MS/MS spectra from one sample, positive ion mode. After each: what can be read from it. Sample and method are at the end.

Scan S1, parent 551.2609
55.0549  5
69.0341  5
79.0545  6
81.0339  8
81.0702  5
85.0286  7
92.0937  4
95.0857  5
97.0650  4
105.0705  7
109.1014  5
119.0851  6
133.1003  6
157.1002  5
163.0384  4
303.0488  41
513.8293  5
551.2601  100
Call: Best ion formula, uncertain: C30H40NaO8+. Estimated probability 0.50. Collision energy 27.5.
Fragment ions: 55.0549 C4H7+; 69.0341 C4H5O+; 79.0545 C6H7+; 81.0339 C5H5O+; 81.0702 C6H9+; 85.0286 C4H5O2+; 95.0857 C7H11+; 97.0650 C6H9O+; 105.0705 C8H9+; 109.1014 C8H13+; 119.0851 C9H11+; 133.1003 C10H13+; 157.1002 C12H13+; 163.0384 C9H7O3+; 303.0488 C15H11O7+; 551.2601 precursor

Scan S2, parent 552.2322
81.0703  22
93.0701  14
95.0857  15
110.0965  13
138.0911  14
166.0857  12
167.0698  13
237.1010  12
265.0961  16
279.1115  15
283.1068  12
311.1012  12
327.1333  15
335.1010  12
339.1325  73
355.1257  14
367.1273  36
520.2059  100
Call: Ion C29H34N3O8+, likely [M+H]+ of C29H33N3O8; structure open. Estimated probability 0.81. Collision energy 27.5.
Fragment ions: 81.0703 C6H9+; 93.0701 C7H9+; 95.0857 C7H11+; 110.0965 C7H12N+; 138.0911 C8H12NO+; 166.0857 C9H12NO2+; 167.0698 C9H11O3+; 265.0961 C16H13N2O2+; 283.1068 C16H15N2O3+; 311.1012 C17H15N2O4+; 327.1333 C18H19N2O4+; 339.1325 C19H19N2O4+; 355.1257 C16H21NO8+•; 367.1273 C20H19N2O5+; 520.2059 C28H30N3O7+ (CH4O lost)

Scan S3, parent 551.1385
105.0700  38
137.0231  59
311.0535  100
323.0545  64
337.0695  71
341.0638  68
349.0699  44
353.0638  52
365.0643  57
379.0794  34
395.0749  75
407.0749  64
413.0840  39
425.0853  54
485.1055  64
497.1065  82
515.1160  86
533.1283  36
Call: Ion C25H27O14+, likely [M+H]+ of C25H26O14; structure open. Estimated probability 0.92. Collision energy 27.5.
Fragment ions: 105.0700 C8H9+; 137.0231 C7H5O3+; 323.0545 C18H11O6+; 337.0695 C19H13O6+; 407.0749 C22H15O8+; 425.0853 C22H17O9+; 497.1065 C25H21O11+ (3 H2O lost); 533.1283 C25H25O13+ (H2O lost)
Ranked candidates for C25H26O14 [M+H]+: 6,8-Di-C-arabionopyranosylluteolin, O=c1cc(-c2ccc(O)c(O)c2)oc2c(C3OCC(O)C(O)C3O)c(O)c(C3OCC(O)C(O)C3O)c(O)c12 (0.20); not listed (0.80)

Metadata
Study organism: Nerium oleander
Instrument: Q Exactive
Study: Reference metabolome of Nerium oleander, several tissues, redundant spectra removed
